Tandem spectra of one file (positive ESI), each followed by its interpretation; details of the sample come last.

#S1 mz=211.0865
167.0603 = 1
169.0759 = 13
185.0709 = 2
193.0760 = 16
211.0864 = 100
Likely 1-acetyl beta carboline, CC(=O)c1nccc2c1[nH]c1ccccc12 (C13H10N2O, [M+H]+). Observed at 652 s.
Annotated peaks: 167.0603 = C11H7N2+ (C2H4O lost); 169.0759 = C11H9N2+ (C2H2O lost); 185.0709 = C11H9N2O+ (C2H2 lost); 193.0760 = C13H9N2+ (H2O lost); 211.0864 = precursor
Possible structures for C13H10N2O [M+H]+ (probability): 1-acetyl beta carboline, CC(=O)c1nccc2c1[nH]c1ccccc12: 0.74; 1-(9H-pyrido[3,4-b]indol-4-yl)ethanone, CC(=O)c1cncc2[nH]c3ccccc3c12: 0.05; not listed: 0.21

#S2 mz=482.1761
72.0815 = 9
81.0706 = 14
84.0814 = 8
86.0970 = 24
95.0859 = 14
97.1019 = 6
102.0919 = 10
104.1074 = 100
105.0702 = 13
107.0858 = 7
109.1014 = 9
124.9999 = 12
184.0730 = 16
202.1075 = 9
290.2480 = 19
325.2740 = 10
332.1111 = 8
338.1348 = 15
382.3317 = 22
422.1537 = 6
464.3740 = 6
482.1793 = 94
By mass alone: 109.1014 C8H13+, 107.0858 C8H11+, 105.0702 C8H9+, 104.1074 C5H14NO+, 102.0919 C5H12NO+, 95.0859 C7H11+, 86.0970 C5H12N+, 84.0814 C5H10N+. Often a marker: 104.1074 (choline); isomers are possible. Observed at 653 s.

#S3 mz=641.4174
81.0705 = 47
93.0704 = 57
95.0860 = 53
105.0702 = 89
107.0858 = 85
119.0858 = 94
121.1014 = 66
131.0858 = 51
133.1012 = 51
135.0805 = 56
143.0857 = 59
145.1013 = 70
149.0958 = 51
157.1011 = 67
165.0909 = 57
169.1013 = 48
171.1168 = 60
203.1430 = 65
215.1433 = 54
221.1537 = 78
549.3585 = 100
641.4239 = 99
Ion C42H57O5+, likely [M+H]+ of C42H56O5; structure open. Observed at 653 s.
Annotated peaks: 81.0705 = C6H9+; 93.0704 = C7H9+; 95.0860 = C7H11+; 105.0702 = C8H9+; 107.0858 = C8H11+; 119.0858 = C9H11+; 121.1014 = C9H13+; 131.0858 = C10H11+; 133.1012 = C10H13+; 135.0805 = C9H11O+; 143.0857 = C11H11+; 145.1013 = C11H13+; 149.0958 = C10H13O+; 157.1011 = C12H13+; 165.0909 = C10H13O2+; 169.1013 = C13H13+; 171.1168 = C13H15+; 203.1430 = C14H19O+; 215.1433 = C15H19O+; 221.1537 = C14H21O2+; 549.3585 = C35H49O5+ (C7H8 lost); 641.4239 = precursor

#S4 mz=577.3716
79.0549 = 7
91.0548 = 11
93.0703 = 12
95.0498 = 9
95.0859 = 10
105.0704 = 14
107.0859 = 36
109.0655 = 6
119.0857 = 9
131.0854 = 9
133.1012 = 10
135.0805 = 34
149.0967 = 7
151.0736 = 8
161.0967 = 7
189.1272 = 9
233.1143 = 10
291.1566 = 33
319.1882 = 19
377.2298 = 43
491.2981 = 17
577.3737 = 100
By mass alone: 149.0967 C10H13O+, 135.0805 C9H11O+, 133.1012 C10H13+, 131.0854 C10H11+, 119.0857 C9H11+, 109.0655 C7H9O+, 107.0859 C8H11+, 105.0704 C8H9+, 95.0859 C7H11+, 95.0498 C6H7O+, 93.0703 C7H9+, 91.0548 C7H7+, 79.0549 C6H7+. Often a marker: 91.0548 (benzyl or tropylium); isomers are possible. Observed at 654 s.

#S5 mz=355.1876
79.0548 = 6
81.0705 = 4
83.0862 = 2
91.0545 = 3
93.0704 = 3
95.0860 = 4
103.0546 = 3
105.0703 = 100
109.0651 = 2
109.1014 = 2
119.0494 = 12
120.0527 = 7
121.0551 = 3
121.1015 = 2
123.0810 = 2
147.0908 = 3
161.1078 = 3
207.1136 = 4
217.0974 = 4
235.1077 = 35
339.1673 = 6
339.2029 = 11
Best ion formula, uncertain: C20H28NaO4+. The call may need more than this one scan. Observed at 655 s.
Annotated peaks: 79.0548 = C6H7+; 81.0705 = C6H9+; 95.0860 = C7H11+; 105.0703 = C8H9+; 119.0494 = C8H7O+

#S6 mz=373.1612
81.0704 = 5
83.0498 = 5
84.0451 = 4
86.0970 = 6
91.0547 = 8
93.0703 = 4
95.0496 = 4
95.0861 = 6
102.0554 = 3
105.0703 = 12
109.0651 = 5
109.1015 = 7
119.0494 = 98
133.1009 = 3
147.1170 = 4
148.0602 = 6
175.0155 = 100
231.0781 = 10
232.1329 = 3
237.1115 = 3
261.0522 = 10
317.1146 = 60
By mass alone: 109.1015 C8H13+, 105.0703 C8H9+, 95.0861 C7H11+, 91.0547 C7H7+, 86.0970 C5H12N+. Observed at 655 s.

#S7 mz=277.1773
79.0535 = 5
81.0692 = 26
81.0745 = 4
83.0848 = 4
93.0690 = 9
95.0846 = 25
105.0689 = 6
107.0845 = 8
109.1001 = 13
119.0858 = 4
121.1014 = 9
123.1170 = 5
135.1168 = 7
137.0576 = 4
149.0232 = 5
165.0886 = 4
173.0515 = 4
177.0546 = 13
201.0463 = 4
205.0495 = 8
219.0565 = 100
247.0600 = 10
Best ion formula, uncertain: C15H26NaO3+. Another ion of the same compound would help confirm this. Much of the strong signal is not assigned to this ion. Observed at 656 s.

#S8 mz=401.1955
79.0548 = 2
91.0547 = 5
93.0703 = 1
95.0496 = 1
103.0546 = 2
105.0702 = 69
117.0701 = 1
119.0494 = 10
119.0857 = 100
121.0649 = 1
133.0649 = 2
[M+H]+ of C23H28O6; a weak lead is CCc1ccc(C2OC3COC(c4ccc(C)cc4)OC3C(C(O)CO)O2)cc1 or something close to it. Observed at 657 s.
Annotated peaks: 91.0547 = C7H7+; 105.0702 = C8H9+; 119.0494 = C8H7O+; 119.0857 = C9H11+
Possible structures for C23H28O6 [M+H]+ (probability): CCc1ccc(C2OC3COC(c4ccc(C)cc4)OC3C(C(O)CO)O2)cc1: 0.18; CCc1ccc(C2OCC3OC(c4ccc(C)cc4)OC(C(O)CO)C3O2)cc1: 0.13; Cc1ccc(C2OCC3OC(c4ccc(C)c(C)c4)OC(C(O)CO)C3O2)cc1: 0.10; Cc1ccc(C2OC3COC(c4ccc(C)c(C)c4)OC3C(C(O)CO)O2)cc1: 0.06; not listed: 0.53

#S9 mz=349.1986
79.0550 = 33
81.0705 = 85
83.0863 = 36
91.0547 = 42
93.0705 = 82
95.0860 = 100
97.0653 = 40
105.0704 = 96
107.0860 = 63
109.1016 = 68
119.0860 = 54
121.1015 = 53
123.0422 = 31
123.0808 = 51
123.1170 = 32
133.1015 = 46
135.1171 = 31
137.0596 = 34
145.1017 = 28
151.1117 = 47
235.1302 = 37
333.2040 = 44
By mass alone: 151.1117 C10H15O+, 145.1017 C11H13+, 135.1171 C10H15+, 133.1015 C10H13+, 123.1170 C9H15+, 123.0808 C8H11O+, 121.1015 C9H13+, 119.0860 C9H11+, 109.1016 C8H13+, 107.0860 C8H11+, 105.0704 C8H9+, 97.0653 C6H9O+, 95.0860 C7H11+, 93.0705 C7H9+, 91.0547 C7H7+, 81.0705 C6H9+. Often a marker: 91.0547 (benzyl or tropylium); isomers are possible. Formula candidates: C18H30NaO5+ 0.17. Observed at 657 s.

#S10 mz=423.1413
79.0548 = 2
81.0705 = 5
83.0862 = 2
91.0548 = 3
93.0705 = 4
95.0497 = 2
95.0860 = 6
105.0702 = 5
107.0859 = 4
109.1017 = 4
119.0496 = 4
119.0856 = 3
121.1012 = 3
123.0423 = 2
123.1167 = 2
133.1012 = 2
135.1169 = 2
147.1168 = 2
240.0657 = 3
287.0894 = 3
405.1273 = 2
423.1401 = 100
By mass alone: 147.1168 C11H15+, 135.1169 C10H15+, 133.1012 C10H13+, 123.1167 C9H15+, 121.1012 C9H13+, 119.0856 C9H11+, 109.1017 C8H13+, 107.0859 C8H11+, 105.0702 C8H9+, 95.0860 C7H11+, 95.0497 C6H7O+, 93.0705 C7H9+, 91.0548 C7H7+, 83.0862 C6H11+, 81.0705 C6H9+, 79.0548 C6H7+. Often a marker: 91.0548 (benzyl or tropylium); isomers are possible. Observed at 658 s.

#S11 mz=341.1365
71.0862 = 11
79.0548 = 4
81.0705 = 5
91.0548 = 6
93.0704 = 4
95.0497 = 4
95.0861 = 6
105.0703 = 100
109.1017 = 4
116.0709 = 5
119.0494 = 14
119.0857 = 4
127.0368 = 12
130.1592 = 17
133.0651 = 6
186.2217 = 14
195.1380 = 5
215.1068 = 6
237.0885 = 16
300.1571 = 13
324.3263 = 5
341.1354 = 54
By mass alone: 130.1592 C8H20N+, 105.0703 C8H9+, 95.0861 C7H11+, 91.0548 C7H7+, 81.0705 C6H9+. Observed at 659 s.

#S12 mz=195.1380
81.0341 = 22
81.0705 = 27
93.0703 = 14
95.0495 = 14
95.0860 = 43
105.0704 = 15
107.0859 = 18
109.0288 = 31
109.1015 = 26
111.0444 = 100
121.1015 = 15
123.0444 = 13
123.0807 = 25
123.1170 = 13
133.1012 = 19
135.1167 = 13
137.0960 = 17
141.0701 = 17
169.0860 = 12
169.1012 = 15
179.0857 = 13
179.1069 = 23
Ion C12H19O2+, likely [M+H]+ of C12H18O2; structure open. Observed at 659 s.
Annotated peaks: 81.0341 = C5H5O+; 81.0705 = C6H9+; 93.0703 = C7H9+; 95.0495 = C6H7O+; 95.0860 = C7H11+; 105.0704 = C8H9+ (C4H10O2 lost); 107.0859 = C8H11+ (C4H8O2 lost); 109.0288 = C6H5O2+ (C6H14 lost); 109.1015 = C8H13+ (C4H6O2 lost); 111.0444 = C6H7O2+ (C6H12 lost); 121.1015 = C9H13+ (C3H6O2 lost); 123.0444 = C7H7O2+ (C5H12 lost); 123.0807 = C8H11O+ (C4H8O lost); 123.1170 = C9H15+ (C3H4O2 lost); 133.1012 = C10H13+ (C2H6O2 lost); 135.1167 = C10H15+ (C2H4O2 lost); 137.0960 = C9H13O+ (C3H6O lost); 179.1069 = C11H15O2+ (CH4 lost)
Possible structures for C12H18O2 [M+H]+ (probability): 4-Hexylresorcinol, CCCCCCc1ccc(O)cc1O: 0.43; 4-Hexyloxyphenol, CCCCCCOc1ccc(O)cc1: 0.11; not listed: 0.46

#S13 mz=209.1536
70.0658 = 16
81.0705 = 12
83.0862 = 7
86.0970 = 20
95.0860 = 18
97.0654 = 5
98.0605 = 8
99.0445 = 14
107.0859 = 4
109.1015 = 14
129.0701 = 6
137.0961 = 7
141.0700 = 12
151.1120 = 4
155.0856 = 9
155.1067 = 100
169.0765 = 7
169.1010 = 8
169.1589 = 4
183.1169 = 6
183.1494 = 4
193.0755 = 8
By mass alone: 155.1067 C9H15O2+, 137.0961 C9H13O+, 109.1015 C8H13+, 99.0445 C5H7O2+, 95.0860 C7H11+, 86.0970 C5H12N+, 83.0862 C6H11+, 81.0705 C6H9+. Often a marker: 86.0970 (leucine or isoleucine immonium); isomers are possible. Observed at 661 s.

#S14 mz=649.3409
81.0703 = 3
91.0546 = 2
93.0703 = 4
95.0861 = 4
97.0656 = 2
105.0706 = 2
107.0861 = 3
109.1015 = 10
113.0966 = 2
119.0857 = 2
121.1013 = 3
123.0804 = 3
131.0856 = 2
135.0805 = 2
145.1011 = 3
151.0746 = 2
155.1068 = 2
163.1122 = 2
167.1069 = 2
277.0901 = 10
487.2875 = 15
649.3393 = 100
By mass alone: 163.1122 C11H15O+, 155.1068 C9H15O2+, 145.1011 C11H13+, 135.0805 C9H11O+, 131.0856 C10H11+, 123.0804 C8H11O+, 121.1013 C9H13+, 119.0857 C9H11+, 113.0966 C7H13O+, 109.1015 C8H13+, 107.0861 C8H11+, 95.0861 C7H11+, 93.0703 C7H9+, 91.0546 C7H7+, 81.0703 C6H9+. Often a marker: 91.0546 (benzyl or tropylium); isomers are possible. Observed at 661 s.

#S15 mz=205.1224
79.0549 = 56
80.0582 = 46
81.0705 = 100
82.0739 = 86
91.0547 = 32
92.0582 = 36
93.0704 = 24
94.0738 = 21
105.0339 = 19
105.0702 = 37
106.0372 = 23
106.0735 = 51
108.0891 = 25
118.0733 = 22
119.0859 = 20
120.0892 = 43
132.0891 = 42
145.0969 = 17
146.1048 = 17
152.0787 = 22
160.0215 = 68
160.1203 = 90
Best ion formula, uncertain: C13H17O2+. Much of the strong signal is not assigned to this ion. Observed at 662 s.

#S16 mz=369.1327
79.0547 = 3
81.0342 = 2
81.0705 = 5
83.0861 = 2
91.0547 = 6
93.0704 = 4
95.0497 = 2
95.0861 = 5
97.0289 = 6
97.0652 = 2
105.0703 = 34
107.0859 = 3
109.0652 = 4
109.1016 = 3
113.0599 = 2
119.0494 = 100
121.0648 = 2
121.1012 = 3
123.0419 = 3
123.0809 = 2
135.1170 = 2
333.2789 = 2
Formula candidates: C21H21O6+ 0.84; C13H25N2O8S+ 0.14. Assuming C21H21O6+: fragments: 119.0494 C8H7O+, 109.0652 C7H9O+, 105.0703 C8H9+, 97.0289 C5H5O2+, 95.0861 C7H11+, 91.0547 C7H7+, 81.0705 C6H9+. Observed at 662 s.

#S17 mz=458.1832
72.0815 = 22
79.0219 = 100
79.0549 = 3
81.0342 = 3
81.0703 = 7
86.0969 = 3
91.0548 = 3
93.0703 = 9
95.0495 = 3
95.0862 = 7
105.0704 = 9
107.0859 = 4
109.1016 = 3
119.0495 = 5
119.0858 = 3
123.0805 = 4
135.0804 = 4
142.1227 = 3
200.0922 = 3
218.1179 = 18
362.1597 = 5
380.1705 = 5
By mass alone: 105.0704 C8H9+, 95.0862 C7H11+, 93.0703 C7H9+, 81.0703 C6H9+. Formula candidates: C21H32NO8S+ 0.19. Observed at 663 s.

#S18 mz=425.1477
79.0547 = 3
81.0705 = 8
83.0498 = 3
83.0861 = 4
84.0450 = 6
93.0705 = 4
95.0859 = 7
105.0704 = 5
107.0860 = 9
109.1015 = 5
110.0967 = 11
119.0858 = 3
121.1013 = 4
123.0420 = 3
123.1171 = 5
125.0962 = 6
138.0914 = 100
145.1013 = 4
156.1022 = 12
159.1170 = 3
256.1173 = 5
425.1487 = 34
By mass alone: 156.1022 C8H14NO2+, 138.0914 C8H12NO+, 125.0962 C8H13O+, 123.1171 C9H15+, 110.0967 C7H12N+, 107.0860 C8H11+, 95.0859 C7H11+, 84.0450 C4H6NO+, 81.0705 C6H9+. Observed at 664 s.

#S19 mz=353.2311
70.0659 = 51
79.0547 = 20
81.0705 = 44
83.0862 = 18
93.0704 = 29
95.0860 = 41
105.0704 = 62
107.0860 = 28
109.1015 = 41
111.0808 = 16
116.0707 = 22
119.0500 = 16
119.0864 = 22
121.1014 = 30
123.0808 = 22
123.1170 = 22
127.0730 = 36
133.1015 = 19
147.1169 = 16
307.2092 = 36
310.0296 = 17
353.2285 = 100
By mass alone: 147.1169 C11H15+, 133.1015 C10H13+, 123.1170 C9H15+, 123.0808 C8H11O+, 121.1014 C9H13+, 116.0707 C5H10NO2+, 111.0808 C7H11O+, 109.1015 C8H13+, 107.0860 C8H11+, 105.0704 C8H9+, 95.0860 C7H11+, 93.0704 C7H9+, 83.0862 C6H11+, 81.0705 C6H9+, 79.0547 C6H7+. Observed at 664 s.

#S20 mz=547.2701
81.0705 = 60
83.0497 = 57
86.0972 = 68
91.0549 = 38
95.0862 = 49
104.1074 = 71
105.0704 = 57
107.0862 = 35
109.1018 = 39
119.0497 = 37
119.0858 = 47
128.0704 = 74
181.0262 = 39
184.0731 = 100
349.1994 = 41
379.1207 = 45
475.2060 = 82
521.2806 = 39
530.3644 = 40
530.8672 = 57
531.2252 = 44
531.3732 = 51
By mass alone: 119.0858 C9H11+, 109.1018 C8H13+, 107.0862 C8H11+, 105.0704 C8H9+, 104.1074 C5H14NO+, 95.0862 C7H11+, 91.0549 C7H7+, 83.0497 C5H7O+, 81.0705 C6H9+. Often a marker: 104.1074 (choline), 91.0549 (benzyl or tropylium); isomers are possible. Observed at 665 s.

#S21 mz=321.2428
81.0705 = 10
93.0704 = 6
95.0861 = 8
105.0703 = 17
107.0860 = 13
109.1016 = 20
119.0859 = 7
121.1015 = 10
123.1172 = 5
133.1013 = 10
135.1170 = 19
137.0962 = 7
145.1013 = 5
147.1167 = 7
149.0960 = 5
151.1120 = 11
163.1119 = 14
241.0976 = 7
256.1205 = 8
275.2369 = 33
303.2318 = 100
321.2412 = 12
[M+H]+ of C20H32O3; a weak lead is 12,15-Epoxy-13,14-dimethyloctadeca-12,14,16-trienoic acid, CC=Cc1oc(CCCCCCCCCCC(=O)O)c(C)c1C or something close to it. Observed at 666 s.
Annotated peaks: 81.0705 = C6H9+; 93.0704 = C7H9+; 95.0861 = C7H11+; 105.0703 = C8H9+; 107.0860 = C8H11+; 109.1016 = C8H13+; 119.0859 = C9H11+; 121.1015 = C9H13+; 123.1172 = C9H15+; 133.1013 = C10H13+; 135.1170 = C10H15+; 137.0962 = C9H13O+; 145.1013 = C11H13+; 147.1167 = C11H15+; 149.0960 = C10H13O+; 151.1120 = C10H15O+; 163.1119 = C11H15O+; 275.2369 = C19H31O+ (CH2O2 lost); 303.2318 = C20H31O2+ (H2O lost); 321.2412 = precursor
Possible structures for C20H32O3 [M+H]+ (probability): 12,15-Epoxy-13,14-dimethyloctadeca-12,14,16-trienoic acid, CC=Cc1oc(CCCCCCCCCCC(=O)O)c(C)c1C: 0.57; 6-Oxocativic acid, CC1=CC(=O)C2C(C)(C)CCCC2(C)C1CCC(C)CC(=O)O: 0.06; not listed: 0.37

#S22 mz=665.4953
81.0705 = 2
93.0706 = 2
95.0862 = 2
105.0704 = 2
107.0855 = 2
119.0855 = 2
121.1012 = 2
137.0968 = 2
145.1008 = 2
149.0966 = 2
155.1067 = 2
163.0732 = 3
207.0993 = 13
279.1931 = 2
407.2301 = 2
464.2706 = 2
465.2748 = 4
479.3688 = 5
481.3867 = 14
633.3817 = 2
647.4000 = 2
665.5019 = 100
By mass alone: 155.1067 C9H15O2+, 149.0966 C10H13O+, 137.0968 C9H13O+, 121.1012 C9H13+, 119.0855 C9H11+, 107.0855 C8H11+, 105.0704 C8H9+, 95.0862 C7H11+, 93.0706 C7H9+, 81.0705 C6H9+. Observed at 667 s.

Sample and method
Listed for the study as a whole: Fungi, Bacteria, Eukaryota
Preparation in this study: Sediment extracts analysed by UHPLC coupled to Q Exactive Orbitrap mass spectrometer.
Sample metadata: method: UHPLC Q Exactive Orbitrap; material: ocean sediment
Study: Ocean Sediments
